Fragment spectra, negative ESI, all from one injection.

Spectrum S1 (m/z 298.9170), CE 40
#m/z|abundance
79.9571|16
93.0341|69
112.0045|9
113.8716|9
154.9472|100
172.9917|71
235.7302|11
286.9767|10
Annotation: Likely inorganic or metal-containing ion. This scan alone may not settle the call. Retention time: 7.4 min.

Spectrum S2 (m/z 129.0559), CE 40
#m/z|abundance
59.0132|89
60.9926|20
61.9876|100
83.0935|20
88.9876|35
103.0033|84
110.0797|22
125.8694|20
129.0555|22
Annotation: Composition C6H9O3-; not identified further. This scan alone may not settle the call. Some main peaks are unassigned, so the spectrum may be mixed. The spectrum may be mixed. Retention time: 7.3 min.

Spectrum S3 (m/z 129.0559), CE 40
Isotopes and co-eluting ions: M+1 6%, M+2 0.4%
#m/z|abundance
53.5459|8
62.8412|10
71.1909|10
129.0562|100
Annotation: Composition C6H9O3-; not identified further. May be an in-source fragment. Retention time: 7.4 min.

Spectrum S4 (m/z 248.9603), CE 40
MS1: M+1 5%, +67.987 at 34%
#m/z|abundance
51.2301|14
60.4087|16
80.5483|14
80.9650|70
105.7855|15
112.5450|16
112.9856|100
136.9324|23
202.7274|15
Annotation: Likely inorganic or metal-containing ion. This scan alone may not settle the call. Retention time: 7.3 min.

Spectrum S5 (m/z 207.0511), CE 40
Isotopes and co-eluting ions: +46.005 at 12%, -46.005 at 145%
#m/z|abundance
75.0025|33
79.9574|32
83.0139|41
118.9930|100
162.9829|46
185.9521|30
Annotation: Composition C7H11O7-; not identified further. This scan alone may not settle the call. Some main peaks are unassigned, so the spectrum may be mixed. Retention time: 7.5 min.

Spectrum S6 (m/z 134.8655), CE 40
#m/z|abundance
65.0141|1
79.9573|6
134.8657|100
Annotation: Likely inorganic or metal-containing ion. Retention time: 7.5 min.

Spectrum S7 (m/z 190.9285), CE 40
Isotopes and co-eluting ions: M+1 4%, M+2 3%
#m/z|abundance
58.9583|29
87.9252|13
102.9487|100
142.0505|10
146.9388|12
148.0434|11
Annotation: Likely inorganic or metal-containing ion. Retention time: 7.3 min.

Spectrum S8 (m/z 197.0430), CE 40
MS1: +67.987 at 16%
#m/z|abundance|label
112.9565|5|
114.9522|4|
118.0298|5|
129.0560|100|C6H9O3- (loss of CHNaO2)
141.9508|5|
162.8390|8|
Annotation: Likely formula C6H10O3 ([M-H+HCOONa]-, ion C7H10NaO5-). This ion alone may not settle the call. Retention time: 7.4 min.

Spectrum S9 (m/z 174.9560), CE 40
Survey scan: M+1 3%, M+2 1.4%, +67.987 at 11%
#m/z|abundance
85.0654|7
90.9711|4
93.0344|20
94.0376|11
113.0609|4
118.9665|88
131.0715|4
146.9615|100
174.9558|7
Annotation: Likely inorganic or metal-containing ion. Retention time: 7.4 min.

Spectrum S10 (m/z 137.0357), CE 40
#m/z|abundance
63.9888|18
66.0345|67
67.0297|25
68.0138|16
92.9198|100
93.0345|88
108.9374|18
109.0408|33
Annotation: Composition C6H5N2O2-; not identified further. The spectrum may be mixed. Retention time: 7.2 min.

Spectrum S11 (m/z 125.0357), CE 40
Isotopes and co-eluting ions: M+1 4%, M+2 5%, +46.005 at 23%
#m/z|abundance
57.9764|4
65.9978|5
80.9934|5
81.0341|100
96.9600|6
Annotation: Composition C5H5N2O2-; not identified further. This scan alone may not settle the call. Retention time: 7.4 min.

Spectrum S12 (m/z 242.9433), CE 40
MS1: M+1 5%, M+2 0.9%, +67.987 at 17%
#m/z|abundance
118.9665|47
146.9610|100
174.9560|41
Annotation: Likely inorganic or metal-containing ion. Retention time: 7.4 min.

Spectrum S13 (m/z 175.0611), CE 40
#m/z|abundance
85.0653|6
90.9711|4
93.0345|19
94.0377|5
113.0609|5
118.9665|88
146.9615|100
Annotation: Composition C7H11O5-; not identified further. Some main peaks are unassigned, so the spectrum may be mixed. The spectrum may be mixed. Retention time: 7.4 min.

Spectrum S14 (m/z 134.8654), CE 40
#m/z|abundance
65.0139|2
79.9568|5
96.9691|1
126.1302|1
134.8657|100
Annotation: Likely inorganic or metal-containing ion. Retention time: 7.3 min.

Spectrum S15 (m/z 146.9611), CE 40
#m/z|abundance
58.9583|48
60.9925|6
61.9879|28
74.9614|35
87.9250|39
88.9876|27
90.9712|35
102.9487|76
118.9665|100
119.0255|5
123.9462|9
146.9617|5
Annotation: Likely inorganic or metal-containing ion. The spectrum may be mixed. Retention time: 7.3 min.

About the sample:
Sample origin: Canis lupus familiaris
Instrument: Thermo Q Exactive Orbitrap
Material: serum
Sample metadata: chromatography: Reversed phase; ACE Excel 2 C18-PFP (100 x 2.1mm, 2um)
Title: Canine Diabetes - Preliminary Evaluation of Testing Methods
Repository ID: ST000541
